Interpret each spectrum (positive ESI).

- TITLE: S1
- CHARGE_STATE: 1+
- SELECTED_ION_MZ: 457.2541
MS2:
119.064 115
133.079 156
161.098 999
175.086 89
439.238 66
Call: Tentative composition C27H37O6+. This scan alone may not settle the call. Much of the strong signal is not assigned to this ion. It comes off at 13.1 min.

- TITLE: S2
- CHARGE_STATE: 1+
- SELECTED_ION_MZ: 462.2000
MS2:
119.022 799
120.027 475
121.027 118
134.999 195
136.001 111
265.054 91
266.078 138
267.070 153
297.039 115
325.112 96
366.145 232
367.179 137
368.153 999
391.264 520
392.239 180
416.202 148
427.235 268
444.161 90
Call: Tentative composition C26H28N3O5+. This scan alone may not settle the call. It comes off at 12.9 min.

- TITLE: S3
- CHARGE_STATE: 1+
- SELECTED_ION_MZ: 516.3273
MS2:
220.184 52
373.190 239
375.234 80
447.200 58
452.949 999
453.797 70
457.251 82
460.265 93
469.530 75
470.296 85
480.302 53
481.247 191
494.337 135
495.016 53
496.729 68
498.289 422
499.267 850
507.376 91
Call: Tentative composition C30H46NO6+. This scan alone may not settle the call. Much of the strong signal is not assigned to this ion. It comes off at 13.1 min.

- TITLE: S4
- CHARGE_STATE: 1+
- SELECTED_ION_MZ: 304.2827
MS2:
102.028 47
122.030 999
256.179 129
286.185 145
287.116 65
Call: Composition C17H38NO3+; not identified further. This scan alone may not settle the call. Much of the strong signal is not assigned to this ion. It comes off at 12.9 min.

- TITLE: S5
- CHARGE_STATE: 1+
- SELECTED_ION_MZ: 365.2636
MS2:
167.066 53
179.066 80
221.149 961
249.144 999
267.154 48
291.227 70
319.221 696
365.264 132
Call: Neutral losses: C2H6O to 319.221. Candidate ion formulas, none certain: C20H38NaO4+, score 0.13; C20H36F3O2+, score 0.09. It comes off at 12.9 min.

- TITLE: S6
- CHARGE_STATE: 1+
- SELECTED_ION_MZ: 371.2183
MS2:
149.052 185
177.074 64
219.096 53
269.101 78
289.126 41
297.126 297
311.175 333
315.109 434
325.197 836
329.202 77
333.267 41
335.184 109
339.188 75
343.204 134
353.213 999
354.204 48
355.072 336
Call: Tentative composition C23H31O4+. Much of the strong signal is not assigned to this ion. It comes off at 12.7 min.

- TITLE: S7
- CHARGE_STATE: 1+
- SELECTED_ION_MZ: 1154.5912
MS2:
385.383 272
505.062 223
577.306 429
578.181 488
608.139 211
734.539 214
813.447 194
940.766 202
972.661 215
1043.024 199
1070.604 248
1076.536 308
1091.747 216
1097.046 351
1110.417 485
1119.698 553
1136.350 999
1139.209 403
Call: Tentative composition C72H84NO12+. This ion alone may not settle the call. Much of the strong signal is not assigned to this ion. It comes off at 12.9 min.

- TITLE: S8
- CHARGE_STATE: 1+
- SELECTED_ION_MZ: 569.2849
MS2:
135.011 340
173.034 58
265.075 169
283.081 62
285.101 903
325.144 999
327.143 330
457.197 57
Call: Tentative composition C36H41O6+. This scan alone may not settle the call. Much of the strong signal is not assigned to this ion. It comes off at 12.7 min.

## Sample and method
Sample origin: Homo sapiens
Instrument: LTQ Orbitrap Velos
Preparation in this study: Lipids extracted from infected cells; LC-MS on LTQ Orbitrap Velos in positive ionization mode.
Dose: MOI 5
Time: 72 h post-infection
Treatment: icSARS-CoV delta ORF6 mutant infection
Method: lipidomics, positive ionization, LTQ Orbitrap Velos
Material: cells
Strain: 2B4
Title: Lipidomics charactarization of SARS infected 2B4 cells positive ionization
